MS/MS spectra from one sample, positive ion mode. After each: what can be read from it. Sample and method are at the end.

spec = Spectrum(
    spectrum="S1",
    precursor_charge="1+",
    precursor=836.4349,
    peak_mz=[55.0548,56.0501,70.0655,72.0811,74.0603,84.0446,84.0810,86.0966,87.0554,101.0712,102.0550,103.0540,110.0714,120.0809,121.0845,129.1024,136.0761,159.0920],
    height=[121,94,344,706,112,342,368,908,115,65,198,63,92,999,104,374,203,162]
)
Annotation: Fragments with one fitting formula: 159.0920 C10H11N2+, 136.0761 C8H10NO+, 129.1024 C6H13N2O+, 120.0809 C8H10N+, 110.0714 C5H8N3+, 103.0540 C8H7+, 102.0550 C4H8NO2+, 101.0712 C4H9N2O+, 87.0554 C3H7N2O+, 86.0966 C5H12N+, 84.0810 C5H10N+, 84.0446 C4H6NO+, 74.0603 C3H8NO+, 72.0811 C4H10N+, 70.0655 C4H8N+, 56.0501 C3H6N+, 55.0548 C4H7+. It comes off at 363 s.

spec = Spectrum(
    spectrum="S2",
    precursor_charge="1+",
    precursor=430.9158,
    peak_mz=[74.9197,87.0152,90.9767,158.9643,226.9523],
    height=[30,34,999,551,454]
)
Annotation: Probably not a sample metabolite as such: salt cluster ion, C6H6O12Na7+. It comes off at 419 s.

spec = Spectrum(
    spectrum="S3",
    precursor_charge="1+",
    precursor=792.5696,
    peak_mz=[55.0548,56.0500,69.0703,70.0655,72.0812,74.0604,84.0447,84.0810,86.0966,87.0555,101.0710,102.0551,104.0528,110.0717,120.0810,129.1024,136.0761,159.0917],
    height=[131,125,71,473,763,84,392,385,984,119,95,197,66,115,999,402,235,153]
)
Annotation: Fragments with one fitting formula: 159.0917 C10H11N2+, 136.0761 C8H10NO+, 129.1024 C6H13N2O+, 120.0810 C8H10N+, 102.0551 C4H8NO2+, 101.0710 C4H9N2O+, 87.0555 C3H7N2O+, 86.0966 C5H12N+, 84.0810 C5H10N+, 84.0447 C4H6NO+, 74.0604 C3H8NO+, 72.0812 C4H10N+, 70.0655 C4H8N+, 69.0703 C5H9+, 56.0500 C3H6N+, 55.0548 C4H7+. It comes off at 336 s.

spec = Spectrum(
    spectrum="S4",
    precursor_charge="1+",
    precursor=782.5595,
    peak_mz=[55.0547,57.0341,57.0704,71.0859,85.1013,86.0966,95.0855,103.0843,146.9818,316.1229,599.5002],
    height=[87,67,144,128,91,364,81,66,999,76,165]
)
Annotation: A weak lead: PC 34:2, C42H80NO8P, [M+Na]+. The selected precursor is its M+2 isotope peak. It comes off at 449 s.

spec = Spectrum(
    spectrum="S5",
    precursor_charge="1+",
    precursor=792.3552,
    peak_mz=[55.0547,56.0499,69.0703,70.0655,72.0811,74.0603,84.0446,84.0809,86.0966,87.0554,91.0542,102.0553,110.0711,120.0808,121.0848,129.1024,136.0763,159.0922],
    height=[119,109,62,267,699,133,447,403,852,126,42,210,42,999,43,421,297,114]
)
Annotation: Fragments with one fitting formula: 159.0922 C10H11N2+, 136.0763 C8H10NO+, 129.1024 C6H13N2O+, 120.0808 C8H10N+, 102.0553 C4H8NO2+, 87.0554 C3H7N2O+, 86.0966 C5H12N+, 84.0809 C5H10N+, 84.0446 C4H6NO+, 74.0603 C3H8NO+, 72.0811 C4H10N+, 70.0655 C4H8N+, 69.0703 C5H9+, 56.0499 C3H6N+, 55.0547 C4H7+. It comes off at 379 s.

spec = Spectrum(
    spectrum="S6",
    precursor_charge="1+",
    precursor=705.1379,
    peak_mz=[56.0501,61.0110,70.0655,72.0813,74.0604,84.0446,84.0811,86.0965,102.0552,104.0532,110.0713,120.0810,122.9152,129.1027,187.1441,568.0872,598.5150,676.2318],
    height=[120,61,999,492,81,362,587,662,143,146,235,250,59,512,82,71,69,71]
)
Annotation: Fragments with one fitting formula: 129.1027 C6H13N2O+, 120.0810 C8H10N+, 110.0713 C5H8N3+, 102.0552 C4H8NO2+, 86.0965 C5H12N+, 84.0811 C5H10N+, 84.0446 C4H6NO+, 74.0604 C3H8NO+, 72.0813 C4H10N+, 70.0655 C4H8N+, 56.0501 C3H6N+. It comes off at 371 s.

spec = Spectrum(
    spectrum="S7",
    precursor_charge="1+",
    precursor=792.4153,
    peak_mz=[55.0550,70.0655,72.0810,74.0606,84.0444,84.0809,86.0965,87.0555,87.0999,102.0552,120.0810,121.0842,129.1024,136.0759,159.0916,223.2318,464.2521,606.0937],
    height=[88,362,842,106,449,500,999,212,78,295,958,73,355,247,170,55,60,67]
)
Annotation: Fragments with one fitting formula: 159.0916 C10H11N2+, 136.0759 C8H10NO+, 129.1024 C6H13N2O+, 120.0810 C8H10N+, 102.0552 C4H8NO2+, 87.0555 C3H7N2O+, 86.0965 C5H12N+, 84.0809 C5H10N+, 84.0444 C4H6NO+, 74.0606 C3H8NO+, 72.0810 C4H10N+, 70.0655 C4H8N+, 55.0550 C4H7+. It comes off at 395 s.

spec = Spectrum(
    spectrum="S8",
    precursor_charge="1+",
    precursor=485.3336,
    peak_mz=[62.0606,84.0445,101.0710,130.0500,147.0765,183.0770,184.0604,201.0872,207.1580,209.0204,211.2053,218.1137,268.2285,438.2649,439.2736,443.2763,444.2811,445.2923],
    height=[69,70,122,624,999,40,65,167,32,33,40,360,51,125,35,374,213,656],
    ion=["C2H8NO+","C4H6NO+","C4H9N2O+","C5H8NO3+","C5H11N2O3+","","C8H10NO4+","C8H13N2O4+","","","C14H27O+","C8H16N3O4+","C16H30NO2+","","","","",""]
)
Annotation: C24H45N4O6+; most likely C24H44N4O6 as [M+H]+. No structure assigned. Likely class: Carboxylic acids and derivatives. This scan alone may not settle the call. It comes off at 345 s.
Structure candidates for C24H44N4O6 [M+H]+, most likely first: CCCCCCCCCCCCCC(=O)NCC(=O)NC(C)C(=O)NC(CCC(N)=O)C(=O)O: 0.40 | none of these: 0.60

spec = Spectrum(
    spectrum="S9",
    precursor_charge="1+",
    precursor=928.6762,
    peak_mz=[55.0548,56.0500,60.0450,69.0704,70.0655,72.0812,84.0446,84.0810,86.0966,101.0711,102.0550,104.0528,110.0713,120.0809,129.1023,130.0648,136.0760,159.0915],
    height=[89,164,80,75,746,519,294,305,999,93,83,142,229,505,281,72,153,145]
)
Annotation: Fragments with one fitting formula: 159.0915 C10H11N2+, 136.0760 C8H10NO+, 130.0648 C9H8N+, 129.1023 C6H13N2O+, 120.0809 C8H10N+, 110.0713 C5H8N3+, 102.0550 C4H8NO2+, 101.0711 C4H9N2O+, 86.0966 C5H12N+, 84.0810 C5H10N+, 84.0446 C4H6NO+, 72.0812 C4H10N+, 70.0655 C4H8N+, 69.0704 C5H9+, 60.0450 C2H6NO+, 56.0500 C3H6N+, 55.0548 C4H7+. It comes off at 342 s.

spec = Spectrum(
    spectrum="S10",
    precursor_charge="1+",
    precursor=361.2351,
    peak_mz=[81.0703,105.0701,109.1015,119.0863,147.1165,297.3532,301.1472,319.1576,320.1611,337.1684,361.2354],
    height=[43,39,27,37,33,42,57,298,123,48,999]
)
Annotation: Composition C20H34NaO4+; not identified further. Another ion of the same compound would help confirm this. It comes off at 352 s.

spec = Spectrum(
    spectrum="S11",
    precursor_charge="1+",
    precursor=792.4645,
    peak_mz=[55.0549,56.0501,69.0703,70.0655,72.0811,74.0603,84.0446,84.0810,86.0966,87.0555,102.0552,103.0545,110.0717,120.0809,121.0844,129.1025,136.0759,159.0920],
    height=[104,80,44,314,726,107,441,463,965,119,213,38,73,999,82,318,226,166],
    ion=["C4H7+","C3H6N+","C5H9+","C4H8N+","C4H10N+","C3H8NO+","C4H6NO+","C5H10N+","C5H12N+","C3H7N2O+","C4H8NO2+","","C5H8N3+","C8H10N+","","C6H13N2O+","C8H10NO+","C10H11N2+"]
)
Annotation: Tentative composition C37H62N9O10+. It comes off at 362 s.

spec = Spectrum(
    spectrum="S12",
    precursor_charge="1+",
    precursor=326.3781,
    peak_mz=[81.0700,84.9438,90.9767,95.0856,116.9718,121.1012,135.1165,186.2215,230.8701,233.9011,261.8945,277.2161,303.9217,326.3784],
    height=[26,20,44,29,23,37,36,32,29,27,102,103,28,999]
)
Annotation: Tentative composition C22H48N+. It comes off at 433 s.

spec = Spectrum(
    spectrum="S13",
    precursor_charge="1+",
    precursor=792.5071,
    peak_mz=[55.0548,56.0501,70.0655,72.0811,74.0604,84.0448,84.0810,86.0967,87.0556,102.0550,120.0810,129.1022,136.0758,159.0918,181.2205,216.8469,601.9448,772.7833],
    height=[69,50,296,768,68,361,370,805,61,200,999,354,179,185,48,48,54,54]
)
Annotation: Fragments with one fitting formula: 159.0918 C10H11N2+, 136.0758 C8H10NO+, 120.0810 C8H10N+, 102.0550 C4H8NO2+, 87.0556 C3H7N2O+, 86.0967 C5H12N+, 84.0810 C5H10N+, 84.0448 C4H6NO+, 74.0604 C3H8NO+, 72.0811 C4H10N+, 70.0655 C4H8N+, 55.0548 C4H7+. It comes off at 401 s.

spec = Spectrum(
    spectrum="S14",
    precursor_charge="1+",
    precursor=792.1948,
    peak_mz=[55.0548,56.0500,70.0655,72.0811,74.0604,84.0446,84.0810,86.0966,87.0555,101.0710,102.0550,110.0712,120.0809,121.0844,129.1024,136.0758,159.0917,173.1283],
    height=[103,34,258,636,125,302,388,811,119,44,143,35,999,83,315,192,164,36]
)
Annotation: Fragments with one fitting formula: 159.0917 C10H11N2+, 136.0758 C8H10NO+, 129.1024 C6H13N2O+, 120.0809 C8H10N+, 102.0550 C4H8NO2+, 87.0555 C3H7N2O+, 86.0966 C5H12N+, 84.0810 C5H10N+, 84.0446 C4H6NO+, 74.0604 C3H8NO+, 72.0811 C4H10N+, 70.0655 C4H8N+, 55.0548 C4H7+. It comes off at 372 s.

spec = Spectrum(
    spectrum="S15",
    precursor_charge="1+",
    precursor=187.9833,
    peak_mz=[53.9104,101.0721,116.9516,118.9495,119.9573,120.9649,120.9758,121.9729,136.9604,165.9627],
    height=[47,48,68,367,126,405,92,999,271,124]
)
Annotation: Reads as inorganic or metal-containing ion. It comes off at 496 s.

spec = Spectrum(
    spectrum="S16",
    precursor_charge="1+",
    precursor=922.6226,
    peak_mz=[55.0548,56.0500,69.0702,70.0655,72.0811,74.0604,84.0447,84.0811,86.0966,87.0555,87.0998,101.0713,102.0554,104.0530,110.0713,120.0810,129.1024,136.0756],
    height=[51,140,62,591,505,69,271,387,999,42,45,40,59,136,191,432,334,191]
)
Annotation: Fragments with one fitting formula: 129.1024 C6H13N2O+, 120.0810 C8H10N+, 110.0713 C5H8N3+, 102.0554 C4H8NO2+, 86.0966 C5H12N+, 84.0811 C5H10N+, 84.0447 C4H6NO+, 74.0604 C3H8NO+, 72.0811 C4H10N+, 70.0655 C4H8N+, 69.0702 C5H9+, 56.0500 C3H6N+, 55.0548 C4H7+. It comes off at 352 s.

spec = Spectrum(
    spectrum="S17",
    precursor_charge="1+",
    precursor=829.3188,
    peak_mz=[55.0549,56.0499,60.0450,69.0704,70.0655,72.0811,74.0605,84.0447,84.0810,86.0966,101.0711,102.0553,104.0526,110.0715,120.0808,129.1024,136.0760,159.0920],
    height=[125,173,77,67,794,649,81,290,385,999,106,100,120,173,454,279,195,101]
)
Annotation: Fragments with one fitting formula: 159.0920 C10H11N2+, 136.0760 C8H10NO+, 129.1024 C6H13N2O+, 120.0808 C8H10N+, 110.0715 C5H8N3+, 102.0553 C4H8NO2+, 101.0711 C4H9N2O+, 86.0966 C5H12N+, 84.0810 C5H10N+, 84.0447 C4H6NO+, 74.0605 C3H8NO+, 72.0811 C4H10N+, 70.0655 C4H8N+, 69.0704 C5H9+, 60.0450 C2H6NO+, 56.0499 C3H6N+, 55.0549 C4H7+. It comes off at 334 s.

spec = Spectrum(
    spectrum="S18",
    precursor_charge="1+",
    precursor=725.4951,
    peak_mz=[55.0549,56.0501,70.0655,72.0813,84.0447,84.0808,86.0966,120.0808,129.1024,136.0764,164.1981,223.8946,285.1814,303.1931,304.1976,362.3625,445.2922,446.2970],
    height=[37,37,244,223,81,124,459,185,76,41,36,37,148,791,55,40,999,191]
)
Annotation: Fragments with one fitting formula: 129.1024 C6H13N2O+, 120.0808 C8H10N+, 86.0966 C5H12N+, 84.0808 C5H10N+, 84.0447 C4H6NO+, 72.0813 C4H10N+, 70.0655 C4H8N+. It comes off at 348 s.

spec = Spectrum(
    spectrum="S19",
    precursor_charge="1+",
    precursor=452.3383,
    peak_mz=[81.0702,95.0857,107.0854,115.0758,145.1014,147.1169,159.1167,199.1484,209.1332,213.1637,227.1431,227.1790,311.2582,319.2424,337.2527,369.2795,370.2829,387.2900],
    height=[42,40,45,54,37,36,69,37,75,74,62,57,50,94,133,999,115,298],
    ion=["C6H9+","C7H11+","C8H11+","C6H11O2+","","","C12H15+","","C16H17+","C16H21+","C16H19O+","C17H23+","C19H35O3+","C24H31+","C24H33O+","C25H37O2+ loss of CH9NO3","","C25H39O3+ loss of CH7NO2"]
)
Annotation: Tentative composition C26H46NO5+. Likely class: Steroids and steroid derivatives. It comes off at 341 s.
Structure candidates for C26H42O5 [M+NH4]+, most likely first: COC(=O)CCC(C)C1CCC2C3CCC4CC(OC=O)CCC4(C)C3CC(O)C12C: 0.19 | COC(=O)CCC(C)C1CCC2C3C(O)CC4CC(C=O)CCC4(C)C3CC(O)C12C (in silico): 0.03 | none of these: 0.78

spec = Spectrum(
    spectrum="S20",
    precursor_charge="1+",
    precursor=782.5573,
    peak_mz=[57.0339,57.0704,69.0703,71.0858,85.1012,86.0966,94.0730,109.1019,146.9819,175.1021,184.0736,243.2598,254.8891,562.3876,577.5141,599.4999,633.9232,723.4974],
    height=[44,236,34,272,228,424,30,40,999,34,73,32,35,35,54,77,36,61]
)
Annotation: Fragments with one fitting formula: 86.0966 C5H12N+, 85.1012 C6H13+, 71.0858 C5H11+, 57.0704 C4H9+. It comes off at 491 s.

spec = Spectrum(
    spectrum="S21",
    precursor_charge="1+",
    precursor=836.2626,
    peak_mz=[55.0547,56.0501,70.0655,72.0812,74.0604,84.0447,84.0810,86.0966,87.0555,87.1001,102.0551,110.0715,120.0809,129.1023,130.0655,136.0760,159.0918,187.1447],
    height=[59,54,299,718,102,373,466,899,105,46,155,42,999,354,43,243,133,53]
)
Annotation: Fragments with one fitting formula: 159.0918 C10H11N2+, 136.0760 C8H10NO+, 129.1023 C6H13N2O+, 120.0809 C8H10N+, 102.0551 C4H8NO2+, 87.0555 C3H7N2O+, 86.0966 C5H12N+, 84.0810 C5H10N+, 84.0447 C4H6NO+, 74.0604 C3H8NO+, 72.0812 C4H10N+, 70.0655 C4H8N+, 56.0501 C3H6N+, 55.0547 C4H7+. It comes off at 388 s.

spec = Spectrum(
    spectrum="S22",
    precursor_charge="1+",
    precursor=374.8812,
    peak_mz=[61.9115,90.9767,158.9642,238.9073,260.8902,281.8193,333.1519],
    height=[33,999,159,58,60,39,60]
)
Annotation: Reads as inorganic or metal-containing ion. It comes off at 452 s.

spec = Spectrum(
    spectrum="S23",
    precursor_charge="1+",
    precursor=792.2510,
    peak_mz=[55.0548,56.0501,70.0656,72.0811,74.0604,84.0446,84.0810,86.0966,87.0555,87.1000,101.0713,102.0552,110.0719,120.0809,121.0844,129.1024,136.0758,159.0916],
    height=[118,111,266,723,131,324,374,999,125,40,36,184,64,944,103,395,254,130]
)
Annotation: Fragments with one fitting formula: 159.0916 C10H11N2+, 136.0758 C8H10NO+, 129.1024 C6H13N2O+, 120.0809 C8H10N+, 102.0552 C4H8NO2+, 87.0555 C3H7N2O+, 86.0966 C5H12N+, 84.0810 C5H10N+, 84.0446 C4H6NO+, 74.0604 C3H8NO+, 72.0811 C4H10N+, 70.0656 C4H8N+, 56.0501 C3H6N+, 55.0548 C4H7+. It comes off at 351 s.

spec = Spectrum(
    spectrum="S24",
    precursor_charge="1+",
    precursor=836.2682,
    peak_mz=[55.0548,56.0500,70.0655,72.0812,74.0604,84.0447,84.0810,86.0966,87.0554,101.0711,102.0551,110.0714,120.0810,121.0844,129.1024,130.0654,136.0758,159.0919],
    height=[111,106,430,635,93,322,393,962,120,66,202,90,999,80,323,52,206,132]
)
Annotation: Fragments with one fitting formula: 159.0919 C10H11N2+, 136.0758 C8H10NO+, 130.0654 C9H8N+, 129.1024 C6H13N2O+, 120.0810 C8H10N+, 110.0714 C5H8N3+, 102.0551 C4H8NO2+, 101.0711 C4H9N2O+, 87.0554 C3H7N2O+, 86.0966 C5H12N+, 84.0810 C5H10N+, 84.0447 C4H6NO+, 74.0604 C3H8NO+, 72.0812 C4H10N+, 70.0655 C4H8N+, 56.0500 C3H6N+, 55.0548 C4H7+. It comes off at 345 s.

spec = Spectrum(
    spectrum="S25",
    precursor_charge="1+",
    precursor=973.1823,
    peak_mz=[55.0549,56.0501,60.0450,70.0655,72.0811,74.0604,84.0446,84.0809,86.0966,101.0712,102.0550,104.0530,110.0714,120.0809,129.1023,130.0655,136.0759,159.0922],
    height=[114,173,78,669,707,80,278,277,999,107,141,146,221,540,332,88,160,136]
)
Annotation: Fragments with one fitting formula: 159.0922 C10H11N2+, 136.0759 C8H10NO+, 130.0655 C9H8N+, 129.1023 C6H13N2O+, 120.0809 C8H10N+, 110.0714 C5H8N3+, 102.0550 C4H8NO2+, 101.0712 C4H9N2O+, 86.0966 C5H12N+, 84.0809 C5H10N+, 84.0446 C4H6NO+, 74.0604 C3H8NO+, 72.0811 C4H10N+, 70.0655 C4H8N+, 60.0450 C2H6NO+, 56.0501 C3H6N+, 55.0549 C4H7+. It comes off at 340 s.

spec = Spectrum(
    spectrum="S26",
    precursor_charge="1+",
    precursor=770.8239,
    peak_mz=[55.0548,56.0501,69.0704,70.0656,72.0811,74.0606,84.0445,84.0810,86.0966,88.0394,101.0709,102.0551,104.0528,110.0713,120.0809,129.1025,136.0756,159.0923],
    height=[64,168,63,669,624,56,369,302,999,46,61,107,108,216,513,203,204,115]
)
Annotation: Fragments with one fitting formula: 159.0923 C10H11N2+, 129.1025 C6H13N2O+, 120.0809 C8H10N+, 110.0713 C5H8N3+, 102.0551 C4H8NO2+, 101.0709 C4H9N2O+, 86.0966 C5H12N+, 84.0810 C5H10N+, 84.0445 C4H6NO+, 74.0606 C3H8NO+, 72.0811 C4H10N+, 70.0656 C4H8N+, 69.0704 C5H9+, 56.0501 C3H6N+, 55.0548 C4H7+. It comes off at 334 s.
